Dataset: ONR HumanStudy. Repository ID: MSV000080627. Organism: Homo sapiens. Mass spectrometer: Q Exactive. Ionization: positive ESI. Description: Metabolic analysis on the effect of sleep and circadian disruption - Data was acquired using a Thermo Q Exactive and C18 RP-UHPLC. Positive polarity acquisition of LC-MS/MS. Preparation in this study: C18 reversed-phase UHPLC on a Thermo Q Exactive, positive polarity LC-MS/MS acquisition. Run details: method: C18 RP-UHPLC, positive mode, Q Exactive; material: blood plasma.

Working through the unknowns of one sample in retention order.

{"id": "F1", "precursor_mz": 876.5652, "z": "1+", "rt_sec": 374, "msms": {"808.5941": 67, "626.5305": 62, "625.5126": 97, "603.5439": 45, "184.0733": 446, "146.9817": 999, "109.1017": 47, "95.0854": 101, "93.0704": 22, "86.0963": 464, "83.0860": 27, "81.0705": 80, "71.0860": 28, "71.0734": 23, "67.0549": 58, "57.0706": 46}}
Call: Low-mass fragments fit 95.0854 C7H11+, 86.0963 C5H12N+, 81.0705 C6H9+, 67.0549 C5H7+.

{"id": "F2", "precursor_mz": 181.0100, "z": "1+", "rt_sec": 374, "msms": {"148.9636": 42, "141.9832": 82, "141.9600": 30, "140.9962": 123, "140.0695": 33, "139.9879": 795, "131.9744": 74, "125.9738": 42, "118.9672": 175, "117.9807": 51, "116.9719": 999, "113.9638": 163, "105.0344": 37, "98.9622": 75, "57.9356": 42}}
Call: Likely inorganic or metal-containing ion. This scan alone may not settle the call. Confidence 0.53.

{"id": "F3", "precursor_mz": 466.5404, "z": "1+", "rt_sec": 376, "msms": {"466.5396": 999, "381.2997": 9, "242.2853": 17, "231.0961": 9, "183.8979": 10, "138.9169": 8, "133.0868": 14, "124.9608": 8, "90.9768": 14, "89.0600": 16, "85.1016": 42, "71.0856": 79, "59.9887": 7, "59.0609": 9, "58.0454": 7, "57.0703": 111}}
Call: Low-mass fragments fit 133.0868 C6H13O3+, 89.0600 C4H9O2+, 85.1016 C6H13+, 71.0856 C5H11+, 59.0609 C2H7N2+, 57.0703 C4H9+.

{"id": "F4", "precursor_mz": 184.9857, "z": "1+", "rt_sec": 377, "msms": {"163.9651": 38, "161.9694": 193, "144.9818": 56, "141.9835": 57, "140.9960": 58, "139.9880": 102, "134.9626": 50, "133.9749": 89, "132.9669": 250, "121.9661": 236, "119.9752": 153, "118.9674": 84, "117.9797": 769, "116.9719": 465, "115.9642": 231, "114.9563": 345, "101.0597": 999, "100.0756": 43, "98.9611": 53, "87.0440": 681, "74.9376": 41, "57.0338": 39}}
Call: Likely inorganic or metal-containing ion. Confidence 0.80.

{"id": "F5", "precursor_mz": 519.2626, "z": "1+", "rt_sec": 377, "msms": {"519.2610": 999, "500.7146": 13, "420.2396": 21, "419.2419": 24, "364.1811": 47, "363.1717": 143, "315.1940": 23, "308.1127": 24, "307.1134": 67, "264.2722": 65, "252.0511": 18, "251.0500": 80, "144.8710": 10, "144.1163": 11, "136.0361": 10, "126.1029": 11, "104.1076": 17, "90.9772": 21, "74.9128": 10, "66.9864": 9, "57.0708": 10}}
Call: Low-mass fragments fit 104.1076 C5H14NO+, 57.0708 C4H9+.

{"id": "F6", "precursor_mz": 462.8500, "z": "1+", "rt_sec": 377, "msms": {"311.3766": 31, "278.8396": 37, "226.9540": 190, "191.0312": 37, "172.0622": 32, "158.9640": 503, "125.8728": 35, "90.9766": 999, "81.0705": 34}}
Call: Reads as salt cluster ion (C4H8O10Cl2Na6K+). Confidence 0.87.

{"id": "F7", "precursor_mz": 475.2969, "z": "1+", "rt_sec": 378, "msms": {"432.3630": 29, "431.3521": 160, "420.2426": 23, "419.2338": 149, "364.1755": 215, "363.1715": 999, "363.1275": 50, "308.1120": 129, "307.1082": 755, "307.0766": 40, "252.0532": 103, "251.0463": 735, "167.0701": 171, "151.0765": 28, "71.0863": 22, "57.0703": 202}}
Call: C28H44O4P+; most likely C28H43O4P as [M+H]+. No structure assigned. Likely class: Organic phosphoric acids and derivatives. Confidence 0.88.
Fragment ions: 57.0703 C4H9+; 251.0463 C12H12O4P+; 252.0532 C12H13O4P+•; 307.1082 C16H20O4P+; 363.1715 C20H28O4P+; 419.2338 C24H36O4P+ (loss of C4H8)
Ranked candidates for C28H43O4P [M+H]+: bis(2,4-ditert-butylphenyl) hydrogen phosphate, CC(C)(C)c1ccc(OP(=O)(O)Oc2ccc(C(C)(C)C)cc2C(C)(C)C)c(C(C)(C)C)c1 0.30; bis(2,6-ditert-butylphenyl) hydrogen phosphate, CC(C)(C)c1cccc(C(C)(C)C)c1OP(=O)(O)Oc1c(C(C)(C)C)cccc1C(C)(C)C 0.07; CC(C)(C)CC(C)(C)c1ccc(OP(=O)(O)Oc2ccc(C(C)(C)CC(C)(C)C)cc2)cc1 0.04; bis(3,5-ditert-butylphenyl) hydrogen phosphate, CC(C)(C)c1cc(OP(=O)(O)Oc2cc(C(C)(C)C)cc(C(C)(C)C)c2)cc(C(C)(C)C)c1 0.03; something else 0.56

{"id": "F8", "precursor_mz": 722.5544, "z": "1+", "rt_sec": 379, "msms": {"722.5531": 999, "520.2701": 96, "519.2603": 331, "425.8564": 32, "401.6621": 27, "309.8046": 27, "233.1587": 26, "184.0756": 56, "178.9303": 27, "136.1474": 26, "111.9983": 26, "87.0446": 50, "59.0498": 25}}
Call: Best ion formula, uncertain: C42H76NO8+. This scan alone may not settle the call.

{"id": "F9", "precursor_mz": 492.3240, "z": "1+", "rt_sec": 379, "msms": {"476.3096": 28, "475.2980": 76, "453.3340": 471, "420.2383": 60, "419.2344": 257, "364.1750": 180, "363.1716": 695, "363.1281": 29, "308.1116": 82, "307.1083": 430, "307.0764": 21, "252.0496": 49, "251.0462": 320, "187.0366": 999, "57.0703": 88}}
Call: Best ion formula, uncertain: C28H47NO4P+. Confidence 0.62.
Fragment ions: 57.0703 C4H9+; 251.0462 C12H12O4P+; 307.1083 C16H20O4P+; 363.1716 C20H28O4P+; 419.2344 C24H36O4P+ (loss of C4H11N); 475.2980 C28H44O4P+ (loss of NH3)
Ranked candidates for C28H43O4P [M+NH4]+: bis(2,4-ditert-butylphenyl) hydrogen phosphate, CC(C)(C)c1ccc(OP(=O)(O)Oc2ccc(C(C)(C)C)cc2C(C)(C)C)c(C(C)(C)C)c1 0.38; something else 0.62

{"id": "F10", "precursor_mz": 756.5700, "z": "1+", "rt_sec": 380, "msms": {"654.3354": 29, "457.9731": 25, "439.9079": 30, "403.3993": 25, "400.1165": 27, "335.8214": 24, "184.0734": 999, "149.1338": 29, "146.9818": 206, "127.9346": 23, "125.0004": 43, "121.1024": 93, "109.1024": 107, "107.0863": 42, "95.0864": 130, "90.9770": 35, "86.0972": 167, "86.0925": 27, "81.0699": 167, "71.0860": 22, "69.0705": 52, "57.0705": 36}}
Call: Low-mass fragments fit 95.0864 C7H11+, 86.0972 C5H12N+, 81.0699 C6H9+, 69.0705 C5H9+.

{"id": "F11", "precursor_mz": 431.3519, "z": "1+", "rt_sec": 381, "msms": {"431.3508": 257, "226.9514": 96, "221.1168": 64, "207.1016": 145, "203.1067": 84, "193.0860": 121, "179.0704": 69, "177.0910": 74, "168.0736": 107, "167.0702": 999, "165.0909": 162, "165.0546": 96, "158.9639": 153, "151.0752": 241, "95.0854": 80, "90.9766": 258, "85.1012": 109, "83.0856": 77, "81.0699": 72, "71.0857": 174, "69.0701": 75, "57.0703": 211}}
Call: C28H47O3+; most likely C28H46O3 as [M+H]+. No structure assigned. Confidence 0.75.
Fragment ions: 57.0703 C4H9+; 69.0701 C5H9+; 71.0857 C5H11+; 81.0699 C6H9+; 83.0856 C6H11+; 85.1012 C6H13+; 95.0854 C7H11+; 151.0752 C9H11O2+; 165.0546 C9H9O3+; 165.0909 C10H13O2+; 167.0702 C9H11O3+; 177.0910 C11H13O2+; 179.0704 C10H11O3+; 193.0860 C11H13O3+; 203.1067 C13H15O2+; 207.1016 C12H15O3+; 221.1168 C13H17O3+; 431.3508 C28H47O3+ (precursor)
Ranked candidates for C28H46O3 [M+H]+: CC(=CCC1=C(O)C(C)=C(C)C(=O)C1=O)CCCC(C)CCCC(C)CCCC(C)C 0.25; CC1=C(C)C2=C(CCC(C)(CCCC(C)CCCC(C)CCCC(C)C)O2)C(=O)C1=O 0.19; 2-hexadecyl-2,7,8-trimethyl-3,4-dihydrochromene-5,6-dione, CCCCCCCCCCCCCCCCC1(C)CCC2=C(O1)C(C)=C(C)C(=O)C2=O 0.03; something else 0.53

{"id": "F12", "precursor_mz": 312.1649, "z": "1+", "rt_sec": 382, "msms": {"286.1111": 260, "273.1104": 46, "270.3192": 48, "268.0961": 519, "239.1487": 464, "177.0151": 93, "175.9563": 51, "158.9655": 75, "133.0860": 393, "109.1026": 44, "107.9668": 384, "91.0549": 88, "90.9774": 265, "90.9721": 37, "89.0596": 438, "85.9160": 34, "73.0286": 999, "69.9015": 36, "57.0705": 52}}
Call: The ion is C12H26NO8+. Likely class: Carboxylic acids and derivatives. This scan alone may not settle the call. Confidence 0.95.
Fragment ions: 57.0705 C4H9+; 73.0286 C3H5O2+; 89.0596 C4H9O2+; 91.0549 C7H7+; 133.0860 C6H13O3+; 239.1487 C10H23O6+ (loss of C2H3NO2)
Ranked candidates for C12H22O8 [M+NH4]+: O=COCCOCCOCCOCCOCCOC=O (in silico) 0.16; something else 0.84

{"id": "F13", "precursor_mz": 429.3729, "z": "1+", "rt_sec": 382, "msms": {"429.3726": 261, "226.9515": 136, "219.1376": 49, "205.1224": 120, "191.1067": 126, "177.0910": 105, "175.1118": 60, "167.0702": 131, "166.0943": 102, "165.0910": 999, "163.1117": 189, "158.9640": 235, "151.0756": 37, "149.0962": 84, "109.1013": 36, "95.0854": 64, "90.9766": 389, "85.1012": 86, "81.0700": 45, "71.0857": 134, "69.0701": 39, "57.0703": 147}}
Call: C29H49O2+; most likely C29H48O2 as [M+H]+. No structure assigned. Likely class: Prenol lipids. Confidence 0.76.
Fragment ions: 57.0703 C4H9+; 71.0857 C5H11+; 81.0700 C6H9+; 85.1012 C6H13+; 95.0854 C7H11+; 149.0962 C10H13O+; 163.1117 C11H15O+; 165.0910 C10H13O2+; 175.1118 C12H15O+; 177.0910 C11H13O2+; 191.1067 C12H15O2+; 205.1224 C13H17O2+; 219.1376 C14H19O2+; 429.3726 C29H49O2+ (precursor)
Ranked candidates: Cc1c(C)c2c(c(C)c1O)CCC(C)(C=CCC(C)CCCC(C)CCCC(C)C)O2 as [M+H]+ 0.13; Cc1c(C)c2c(c(C)c1O)CCC(C)(CCCC(C)CCCC(C)CCCC(C)(C)O)O2 as [M+H-H2O]+ 0.07; 13-hydroxy-alpha-tocopherol, Cc1c(C)c2c(c(C)c1O)CCC(C)(CCCC(C)CCCC(C)CCCC(C)CO)O2 as [M+H-H2O]+ 0.04; something else 0.76

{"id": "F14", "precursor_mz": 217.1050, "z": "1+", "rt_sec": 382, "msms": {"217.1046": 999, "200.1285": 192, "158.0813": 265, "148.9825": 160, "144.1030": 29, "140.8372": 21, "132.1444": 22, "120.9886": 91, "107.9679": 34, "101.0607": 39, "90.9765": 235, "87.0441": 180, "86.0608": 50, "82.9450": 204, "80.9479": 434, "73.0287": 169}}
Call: Low-mass fragments fit 86.0608 C4H8NO+.

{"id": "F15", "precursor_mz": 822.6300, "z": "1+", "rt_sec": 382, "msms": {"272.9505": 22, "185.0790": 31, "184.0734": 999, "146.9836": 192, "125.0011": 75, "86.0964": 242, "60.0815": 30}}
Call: Probably PC O-40:5, C48H88NO7P, as [M+H]+. Confidence 0.88.
Fragment ions: 86.0964 C5H12N+; 146.9836 C4H4O4P+; 184.0734 C5H15NO4P+

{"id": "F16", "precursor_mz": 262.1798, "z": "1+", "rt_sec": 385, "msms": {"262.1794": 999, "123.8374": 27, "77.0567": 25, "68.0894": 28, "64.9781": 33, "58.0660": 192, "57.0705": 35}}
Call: Best ion formula, uncertain: C16H24NO2+. This scan alone may not settle the call. Confidence 0.89.
Fragment ions: 57.0705 C4H9+; 58.0660 C3H8N+; 262.1794 C16H24NO2+ (precursor)
Ranked candidates for C16H25NO3 [M+H-H2O]+: Axomadol, COc1cccc(C2(O)CC(O)CCC2CN(C)C)c1 0.30; something else 0.70

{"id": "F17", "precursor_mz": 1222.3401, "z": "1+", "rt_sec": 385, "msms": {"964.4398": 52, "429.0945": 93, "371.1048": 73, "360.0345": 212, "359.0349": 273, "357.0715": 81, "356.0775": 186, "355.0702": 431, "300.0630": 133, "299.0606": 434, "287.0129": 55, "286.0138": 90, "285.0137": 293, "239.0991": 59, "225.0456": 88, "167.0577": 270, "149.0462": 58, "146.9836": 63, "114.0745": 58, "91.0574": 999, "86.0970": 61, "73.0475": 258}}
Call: Likely siloxane background ion. Confidence 0.95.

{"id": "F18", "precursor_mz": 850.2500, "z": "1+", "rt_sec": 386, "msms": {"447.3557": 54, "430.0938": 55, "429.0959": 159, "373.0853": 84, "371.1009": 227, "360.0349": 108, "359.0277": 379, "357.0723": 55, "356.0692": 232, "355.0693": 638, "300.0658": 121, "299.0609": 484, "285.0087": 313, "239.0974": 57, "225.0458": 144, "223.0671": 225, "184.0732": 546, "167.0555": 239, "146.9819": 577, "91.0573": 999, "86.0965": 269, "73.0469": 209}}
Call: Likely siloxane background ion. Confidence 0.95.

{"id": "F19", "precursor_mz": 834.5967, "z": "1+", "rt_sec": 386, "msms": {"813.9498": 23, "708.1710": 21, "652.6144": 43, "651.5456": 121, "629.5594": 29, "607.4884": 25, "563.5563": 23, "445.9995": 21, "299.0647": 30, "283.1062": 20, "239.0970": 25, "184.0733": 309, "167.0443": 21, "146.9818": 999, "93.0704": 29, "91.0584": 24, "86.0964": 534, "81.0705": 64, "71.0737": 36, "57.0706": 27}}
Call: Best ion formula, uncertain: C46H86NNaO8P+. Likely class: Glycerophospholipids. Confidence 0.63.
Fragment ions: 81.0705 C6H9+; 86.0964 C5H12N+; 146.9818 C2H5NaO4P+

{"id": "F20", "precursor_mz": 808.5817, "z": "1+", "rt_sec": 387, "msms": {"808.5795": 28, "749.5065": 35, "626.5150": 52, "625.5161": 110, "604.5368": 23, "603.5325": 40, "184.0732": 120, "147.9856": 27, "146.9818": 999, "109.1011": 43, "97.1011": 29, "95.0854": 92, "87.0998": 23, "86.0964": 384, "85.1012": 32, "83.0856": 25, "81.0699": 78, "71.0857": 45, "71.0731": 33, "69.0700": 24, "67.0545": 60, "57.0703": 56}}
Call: Best ion formula, uncertain: C44H84NNaO8P+. Likely class: Glycerophospholipids. Confidence 0.77.
Fragment ions: 57.0703 C4H9+; 67.0545 C5H7+; 71.0857 C5H11+; 81.0699 C6H9+; 86.0964 C5H12N+; 95.0854 C7H11+; 109.1011 C8H13+; 146.9818 C2H5NaO4P+; 808.5795 C44H84NNaO8P+ (precursor)

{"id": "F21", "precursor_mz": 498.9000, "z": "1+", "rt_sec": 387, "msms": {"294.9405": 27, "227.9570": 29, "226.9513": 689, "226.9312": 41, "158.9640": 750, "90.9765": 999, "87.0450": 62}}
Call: Reads as salt cluster ion (C7H3O10F6Na6+). Confidence 0.96.

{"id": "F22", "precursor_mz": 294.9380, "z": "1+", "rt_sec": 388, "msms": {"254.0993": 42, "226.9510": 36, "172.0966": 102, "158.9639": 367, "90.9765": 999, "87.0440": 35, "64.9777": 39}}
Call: Likely inorganic or metal-containing ion. Confidence 0.80.
